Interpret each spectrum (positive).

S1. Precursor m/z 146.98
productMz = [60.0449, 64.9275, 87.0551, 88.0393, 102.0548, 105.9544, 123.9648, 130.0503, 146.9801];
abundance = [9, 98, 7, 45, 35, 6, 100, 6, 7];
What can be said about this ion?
No formula scored well. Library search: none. RT 7.3 min.

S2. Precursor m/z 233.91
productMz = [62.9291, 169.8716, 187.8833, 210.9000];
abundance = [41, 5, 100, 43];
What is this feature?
Reads as inorganic or metal-containing ion. (p = 0.80). RT 7.3 min.

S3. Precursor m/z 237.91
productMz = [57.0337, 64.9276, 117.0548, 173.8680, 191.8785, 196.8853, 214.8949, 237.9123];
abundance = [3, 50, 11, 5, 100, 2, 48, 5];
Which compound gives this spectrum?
Reads as inorganic or metal-containing ion. (p = 0.80). RT 7.3 min.

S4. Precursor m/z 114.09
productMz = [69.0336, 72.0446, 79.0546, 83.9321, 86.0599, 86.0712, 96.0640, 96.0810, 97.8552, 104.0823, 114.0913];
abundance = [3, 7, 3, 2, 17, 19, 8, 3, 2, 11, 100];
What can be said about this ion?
Fragments with one fitting formula: 96.0810 C6H10N+, 86.0712 C3H8N3+, 86.0599 C4H8NO+, 72.0446 C3H6NO+, 69.0336 C4H5O+. No formula scored well. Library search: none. RT 7.3 min.

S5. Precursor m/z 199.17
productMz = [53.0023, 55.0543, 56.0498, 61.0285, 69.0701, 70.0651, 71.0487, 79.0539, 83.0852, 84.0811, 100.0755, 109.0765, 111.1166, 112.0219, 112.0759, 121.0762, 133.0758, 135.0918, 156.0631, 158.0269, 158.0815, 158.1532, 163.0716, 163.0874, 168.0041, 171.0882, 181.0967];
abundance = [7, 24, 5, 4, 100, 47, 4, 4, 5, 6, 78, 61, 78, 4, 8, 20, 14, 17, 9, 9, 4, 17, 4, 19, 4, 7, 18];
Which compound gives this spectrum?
Fragments with one fitting formula: 111.1166 C8H15+, 83.0852 C6H11+, 69.0701 C5H9+, 55.0543 C4H7+. No formula scored well. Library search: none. RT 7.3 min.

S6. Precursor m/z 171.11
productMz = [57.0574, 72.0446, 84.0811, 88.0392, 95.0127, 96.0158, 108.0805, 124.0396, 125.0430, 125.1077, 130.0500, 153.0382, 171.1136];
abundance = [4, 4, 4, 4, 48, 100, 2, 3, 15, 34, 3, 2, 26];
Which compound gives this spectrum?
No formula scored well. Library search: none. RT 7.3 min.

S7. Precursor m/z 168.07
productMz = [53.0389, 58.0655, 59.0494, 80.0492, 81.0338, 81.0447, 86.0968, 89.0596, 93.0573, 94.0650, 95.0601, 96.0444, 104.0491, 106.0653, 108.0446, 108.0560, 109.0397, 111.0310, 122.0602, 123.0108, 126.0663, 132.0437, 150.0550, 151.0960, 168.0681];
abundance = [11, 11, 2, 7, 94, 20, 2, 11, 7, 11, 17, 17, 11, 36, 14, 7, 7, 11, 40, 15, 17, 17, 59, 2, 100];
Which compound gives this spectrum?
Fragments with one fitting formula: 106.0653 C7H8N+, 95.0601 C5H7N2+, 94.0650 C6H8N+, 89.0596 C4H9O2+, 58.0655 C3H8N+. No formula scored well. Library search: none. RT 7.4 min.

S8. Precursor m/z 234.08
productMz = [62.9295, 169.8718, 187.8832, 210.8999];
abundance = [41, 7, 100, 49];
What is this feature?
Reads as inorganic or metal-containing ion. (p = 0.80). RT 7.4 min.

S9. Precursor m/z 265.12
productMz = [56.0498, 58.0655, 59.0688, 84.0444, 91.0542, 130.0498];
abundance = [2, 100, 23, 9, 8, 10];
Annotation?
Fragments with one fitting formula: 130.0498 C5H8NO3+, 91.0542 C7H7+, 84.0444 C4H6NO+, 58.0655 C3H8N+. No formula scored well. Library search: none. RT 7.4 min.

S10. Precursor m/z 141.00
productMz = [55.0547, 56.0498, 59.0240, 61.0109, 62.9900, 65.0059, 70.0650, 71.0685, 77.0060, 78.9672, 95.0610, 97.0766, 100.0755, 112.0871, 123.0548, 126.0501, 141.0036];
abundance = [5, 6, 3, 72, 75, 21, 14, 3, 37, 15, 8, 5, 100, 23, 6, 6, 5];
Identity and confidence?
No formula scored well. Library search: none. RT 7.4 min.

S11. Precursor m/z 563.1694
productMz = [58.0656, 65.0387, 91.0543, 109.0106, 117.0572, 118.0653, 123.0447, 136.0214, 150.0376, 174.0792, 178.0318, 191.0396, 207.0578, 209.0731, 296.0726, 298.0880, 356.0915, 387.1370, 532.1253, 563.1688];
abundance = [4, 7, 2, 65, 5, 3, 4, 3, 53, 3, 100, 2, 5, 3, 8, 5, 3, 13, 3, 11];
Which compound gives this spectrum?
Fragments with one fitting formula: 65.0387 C5H5+. No formula scored well. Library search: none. RT 7.4 min.

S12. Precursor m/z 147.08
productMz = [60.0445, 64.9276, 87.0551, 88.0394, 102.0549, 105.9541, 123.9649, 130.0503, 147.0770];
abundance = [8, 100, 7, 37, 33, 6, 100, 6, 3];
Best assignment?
No formula scored well. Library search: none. RT 7.4 min.

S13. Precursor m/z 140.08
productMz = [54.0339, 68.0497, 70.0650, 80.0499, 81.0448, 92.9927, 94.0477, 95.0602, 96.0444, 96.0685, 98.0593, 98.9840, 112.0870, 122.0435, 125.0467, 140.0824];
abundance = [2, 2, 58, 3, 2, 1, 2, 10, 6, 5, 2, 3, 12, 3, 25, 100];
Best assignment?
Fragments with one fitting formula: 112.0870 C5H10N3+, 96.0444 C5H6NO+, 95.0602 C5H7N2+, 70.0650 C4H8N+. Possible markers: 70.0650 (proline immonium). No formula scored well. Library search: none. RT 7.5 min.

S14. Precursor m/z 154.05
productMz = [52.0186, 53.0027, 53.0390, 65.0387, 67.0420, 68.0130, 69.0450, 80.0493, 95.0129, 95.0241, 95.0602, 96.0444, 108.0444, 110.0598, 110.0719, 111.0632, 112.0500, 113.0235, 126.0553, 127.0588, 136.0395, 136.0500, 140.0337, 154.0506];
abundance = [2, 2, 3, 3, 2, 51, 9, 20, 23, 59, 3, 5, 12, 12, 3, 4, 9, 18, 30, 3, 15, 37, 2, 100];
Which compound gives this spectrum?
Fragments with one fitting formula: 126.0553 C6H8NO2+, 113.0235 C5H5O3+, 110.0598 C6H8NO+, 108.0444 C6H6NO+, 96.0444 C5H6NO+, 95.0241 C4H3N2O+, 95.0129 C5H3O2+, 80.0493 C5H6N+, 68.0130 C3H2NO+, 53.0390 C4H5+. No formula scored well. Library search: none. RT 7.5 min.

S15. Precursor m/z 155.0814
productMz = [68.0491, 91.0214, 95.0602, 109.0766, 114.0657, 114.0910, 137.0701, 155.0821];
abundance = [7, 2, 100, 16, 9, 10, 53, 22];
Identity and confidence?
Fragments with one fitting formula: 95.0602 C5H7N2+, 68.0491 C4H6N+. No formula scored well. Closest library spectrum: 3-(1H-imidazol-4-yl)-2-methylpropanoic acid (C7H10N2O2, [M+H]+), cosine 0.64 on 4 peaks; too weak to name it. RT 7.5 min.

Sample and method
Species: Homo sapiens
MS platform: Q Exactive
Material: urine
Method: pHILIC, Q Exactive, positive mode MS/MS
Smoking: ExSmoker
Extract: chloroform/methanol/water (1:3:1)
Clinical group: resistant hypertension patients
Project: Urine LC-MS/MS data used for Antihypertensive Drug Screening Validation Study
